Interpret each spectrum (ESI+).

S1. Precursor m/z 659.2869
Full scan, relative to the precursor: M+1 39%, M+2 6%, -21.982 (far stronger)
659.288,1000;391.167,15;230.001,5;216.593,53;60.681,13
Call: Tentative composition C33H50NaO8P2+. Another ion of the same compound would help confirm this. It comes off at 3.4 min.

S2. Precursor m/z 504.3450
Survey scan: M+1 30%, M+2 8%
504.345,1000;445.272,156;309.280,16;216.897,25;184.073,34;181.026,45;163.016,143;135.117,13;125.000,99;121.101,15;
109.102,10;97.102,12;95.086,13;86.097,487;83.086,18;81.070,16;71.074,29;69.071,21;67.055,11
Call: Tentative composition C26H51NO6P+. Likely class: Glycerophospholipids. It comes off at 3.3 min.
Peaks: m/z 69.071 C5H9+; m/z 86.097 C5H12N+; m/z 125.000 C2H6O4P+; m/z 163.016 C5H8O4P+; m/z 181.026 C5H10O5P+; m/z 184.073 C5H15NO4P+; m/z 445.272 C23H42O6P+ loss of C3H9N; m/z 504.345 C26H51NO6P+ precursor

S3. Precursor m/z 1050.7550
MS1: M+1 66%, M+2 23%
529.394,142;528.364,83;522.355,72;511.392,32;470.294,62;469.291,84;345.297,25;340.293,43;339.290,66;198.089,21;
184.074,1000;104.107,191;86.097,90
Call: Low-mass fragments fit 104.107 C5H14NO+, 86.097 C5H12N+. No confident formula. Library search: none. It comes off at 3.3 min.

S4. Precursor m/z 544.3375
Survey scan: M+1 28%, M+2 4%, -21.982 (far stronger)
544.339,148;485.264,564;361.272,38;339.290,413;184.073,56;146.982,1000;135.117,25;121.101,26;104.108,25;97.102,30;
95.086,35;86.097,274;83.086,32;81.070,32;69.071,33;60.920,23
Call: Probably LPC 18:1, C26H52NO7P, as [M+Na]+. It comes off at 3.2 min.
Peaks: m/z 86.097 C5H12N+; m/z 146.982 C2H5NaO4P+; m/z 485.264 C23H43NaO7P+ loss of C3H9N; m/z 544.339 C26H52NNaO7P+ precursor

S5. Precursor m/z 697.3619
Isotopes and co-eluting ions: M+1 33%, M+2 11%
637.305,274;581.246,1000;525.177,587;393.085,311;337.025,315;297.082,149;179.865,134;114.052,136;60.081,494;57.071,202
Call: Low-mass fragments fit 60.081 C3H10N+, 57.071 C4H9+. No confident formula. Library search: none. It comes off at 3.4 min.

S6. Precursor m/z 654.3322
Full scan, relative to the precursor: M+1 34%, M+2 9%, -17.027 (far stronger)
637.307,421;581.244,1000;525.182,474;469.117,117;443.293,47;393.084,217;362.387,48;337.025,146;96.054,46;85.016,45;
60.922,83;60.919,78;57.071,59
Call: Tentative composition C33H54NO8P2+. It comes off at 3.3 min.
Possible structures for C33H50O8P2 [M+NH4]+ (probability): 33% CC(C)(C)c1ccc(OP2(=O)OCC3(CO2)COP(=O)(Oc2ccc(C(C)(C)C)cc2C(C)(C)C)OC3)c(C(C)(C)C)c1; 67% other
Peaks: m/z 57.071 C4H9+; m/z 337.025 C11H15O8P2+; m/z 443.293 C24H44O5P+; m/z 525.182 C25H35O8P2+; m/z 581.244 C29H43O8P2+ loss of C4H11N; m/z 637.307 C33H51O8P2+ loss of NH3

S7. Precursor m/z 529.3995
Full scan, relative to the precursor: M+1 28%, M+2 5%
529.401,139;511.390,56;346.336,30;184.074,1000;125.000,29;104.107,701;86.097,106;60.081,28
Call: Ranked ion formulas (unconfirmed): C32H53N2O4+ (87% of fragment height); C25H58N2O7P+ (96% of fragment height). Assuming C32H53N2O4+: assigned ions: 511.390 C32H51N2O3+, 104.107 C5H14NO+, 86.097 C5H12N+. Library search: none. It comes off at 3.4 min.

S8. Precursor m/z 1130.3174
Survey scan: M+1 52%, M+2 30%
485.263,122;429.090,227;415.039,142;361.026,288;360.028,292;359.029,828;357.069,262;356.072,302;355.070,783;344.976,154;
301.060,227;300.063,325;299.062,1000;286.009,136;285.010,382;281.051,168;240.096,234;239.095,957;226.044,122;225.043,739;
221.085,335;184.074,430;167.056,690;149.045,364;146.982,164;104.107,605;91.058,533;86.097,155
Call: Low-mass fragments fit 104.107 C5H14NO+, 86.097 C5H12N+. No confident formula. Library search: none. It comes off at 3.3 min.

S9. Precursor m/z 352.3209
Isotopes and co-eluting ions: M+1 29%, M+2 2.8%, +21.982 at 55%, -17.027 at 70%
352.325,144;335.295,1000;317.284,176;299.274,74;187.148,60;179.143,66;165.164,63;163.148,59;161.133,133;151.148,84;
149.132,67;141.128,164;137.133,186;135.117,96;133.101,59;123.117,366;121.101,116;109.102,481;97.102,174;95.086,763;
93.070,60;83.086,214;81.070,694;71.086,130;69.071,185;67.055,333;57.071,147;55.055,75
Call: Tentatively the lipid FA 22:3 (C22H38O2, [M+NH4]+). It comes off at 3.4 min.
Peaks: m/z 55.055 C4H7+; m/z 57.071 C4H9+; m/z 67.055 C5H7+; m/z 69.071 C5H9+; m/z 71.086 C5H11+; m/z 81.070 C6H9+; m/z 83.086 C6H11+; m/z 93.070 C7H9+; m/z 95.086 C7H11+; m/z 97.102 C7H13+; m/z 109.102 C8H13+; m/z 121.101 C9H13+; m/z 123.117 C9H15+; m/z 133.101 C10H13+; m/z 135.117 C10H15+; m/z 137.133 C10H17+; m/z 141.128 C9H17O+; m/z 149.132 C11H17+; m/z 151.148 C11H19+; m/z 161.133 C12H17+; m/z 163.148 C12H19+; m/z 165.164 C12H21+; m/z 179.143 C12H19O+; m/z 187.148 C14H19+; m/z 299.274 C22H35+ loss of 2 H2O + NH3; m/z 335.295 C22H39O2+ loss of NH3; m/z 352.325 C22H42NO2+ precursor

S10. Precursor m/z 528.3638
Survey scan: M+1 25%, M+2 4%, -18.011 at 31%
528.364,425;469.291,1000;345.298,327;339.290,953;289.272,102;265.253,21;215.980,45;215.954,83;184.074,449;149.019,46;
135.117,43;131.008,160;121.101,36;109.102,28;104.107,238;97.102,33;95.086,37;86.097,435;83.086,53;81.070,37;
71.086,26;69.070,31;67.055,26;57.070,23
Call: Neutral losses: C3H9N to 469.291. Low-mass fragments fit 104.107 C5H14NO+, 86.097 C5H12N+, 83.086 C6H11+. No confident formula. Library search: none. It comes off at 3.2 min.

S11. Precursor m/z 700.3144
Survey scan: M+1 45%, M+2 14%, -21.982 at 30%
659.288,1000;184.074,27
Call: Ranked ion formulas (unconfirmed): C44H43N3NaO4+ (79% of fragment height). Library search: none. It comes off at 3.4 min.

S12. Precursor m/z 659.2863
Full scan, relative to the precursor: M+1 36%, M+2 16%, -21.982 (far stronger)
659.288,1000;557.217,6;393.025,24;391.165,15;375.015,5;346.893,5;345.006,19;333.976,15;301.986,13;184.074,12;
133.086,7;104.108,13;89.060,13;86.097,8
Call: Low-mass fragments fit 104.108 C5H14NO+, 89.060 C4H9O2+, 86.097 C5H12N+. No confident formula. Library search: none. It comes off at 3.2 min.

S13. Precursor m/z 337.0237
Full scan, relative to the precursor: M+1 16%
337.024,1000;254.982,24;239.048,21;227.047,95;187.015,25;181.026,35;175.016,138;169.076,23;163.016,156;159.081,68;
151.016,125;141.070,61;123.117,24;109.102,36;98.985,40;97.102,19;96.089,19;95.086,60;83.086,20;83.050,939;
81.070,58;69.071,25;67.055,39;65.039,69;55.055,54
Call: Ranked ion formulas (unconfirmed): C11H15O8P2+ (94% of fragment height). Assuming C11H15O8P2+: fragments: 227.047 C10H12O4P+, 175.016 C6H8O4P+, 163.016 C5H8O4P+, 159.081 C11H11O+, 151.016 C4H8O4P+, 141.070 C11H9+, 98.985 H4O4P+, 95.086 C7H11+, 83.050 C5H7O+, 81.070 C6H9+, 67.055 C5H7+, 65.039 C5H5+, 55.055 C4H7+. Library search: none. It comes off at 3.5 min.

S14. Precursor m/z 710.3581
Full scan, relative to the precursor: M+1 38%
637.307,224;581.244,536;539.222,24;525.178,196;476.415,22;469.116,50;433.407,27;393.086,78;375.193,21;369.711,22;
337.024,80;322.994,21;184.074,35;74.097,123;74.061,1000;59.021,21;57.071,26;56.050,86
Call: Low-mass fragments fit 74.097 C4H12N+, 74.061 C3H8NO+, 56.050 C3H6N+. No confident formula. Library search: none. It comes off at 3.5 min.

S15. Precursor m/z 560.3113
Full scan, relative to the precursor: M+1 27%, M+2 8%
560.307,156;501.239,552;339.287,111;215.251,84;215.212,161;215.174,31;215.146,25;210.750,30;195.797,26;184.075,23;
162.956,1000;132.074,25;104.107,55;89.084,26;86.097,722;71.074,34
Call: Probably LPC 18:1, C26H52NO7P, as [M+K]+. It comes off at 3.2 min.
Peaks: m/z 86.097 C5H12N+; m/z 104.107 C5H14NO+; m/z 162.956 C2H5KO4P+; m/z 501.239 C23H43KO7P+ loss of C3H9N; m/z 560.307 C26H52KNO7P+ precursor

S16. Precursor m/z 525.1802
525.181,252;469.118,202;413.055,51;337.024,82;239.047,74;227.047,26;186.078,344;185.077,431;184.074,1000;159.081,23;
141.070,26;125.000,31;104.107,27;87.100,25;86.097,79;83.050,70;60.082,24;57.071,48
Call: Low-mass fragments fit 86.097 C5H12N+, 83.050 C5H7O+. No confident formula. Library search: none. The spectrum may be mixed. It comes off at 3.2 min.

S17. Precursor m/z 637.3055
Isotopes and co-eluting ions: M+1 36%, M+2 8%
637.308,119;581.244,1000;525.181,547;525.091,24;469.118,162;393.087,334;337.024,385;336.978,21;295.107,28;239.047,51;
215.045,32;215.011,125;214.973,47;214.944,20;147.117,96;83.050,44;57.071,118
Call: Tentative composition C33H51O8P2+. Likely class: Organic phosphoric acids and derivatives. It comes off at 3.5 min.
Peaks: m/z 57.071 C4H9+; m/z 83.050 C5H7O+; m/z 147.117 C11H15+; m/z 215.011 C8H8O5P+; m/z 239.047 C11H12O4P+; m/z 337.024 C11H15O8P2+; m/z 393.087 C15H23O8P2+; m/z 469.118 C21H27O8P2+; m/z 525.181 C25H35O8P2+; m/z 581.244 C29H43O8P2+ loss of C4H8; m/z 637.308 C33H51O8P2+ precursor

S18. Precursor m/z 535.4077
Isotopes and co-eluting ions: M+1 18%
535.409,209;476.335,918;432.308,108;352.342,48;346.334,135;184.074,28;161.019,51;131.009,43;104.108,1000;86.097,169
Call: Neutral losses: C3H9N to 476.335. Low-mass fragments fit 104.108 C5H14NO+, 86.097 C5H12N+. No confident formula. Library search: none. It comes off at 3.5 min.

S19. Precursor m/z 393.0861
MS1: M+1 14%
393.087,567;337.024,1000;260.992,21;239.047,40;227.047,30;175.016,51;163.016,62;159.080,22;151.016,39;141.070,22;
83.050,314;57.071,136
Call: Neutral losses: C4H8 to 337.024. Low-mass fragments fit 83.050 C5H7O+, 57.071 C4H9+. No confident formula. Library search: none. It comes off at 3.5 min.

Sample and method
Species: Danio rerio
Acquired on: Thermo Q Exactive HF-X Orbitrap
Sample metadata: material: muscle; method: reversed phase C18, positive/negative switching, lipidomics; time: 4 weeks; genotype: tango2 mutant; chromatography: Reversed phase; ACQUITY UPLC BEH C18 (100 x 2.1mm,1.7um)
Title: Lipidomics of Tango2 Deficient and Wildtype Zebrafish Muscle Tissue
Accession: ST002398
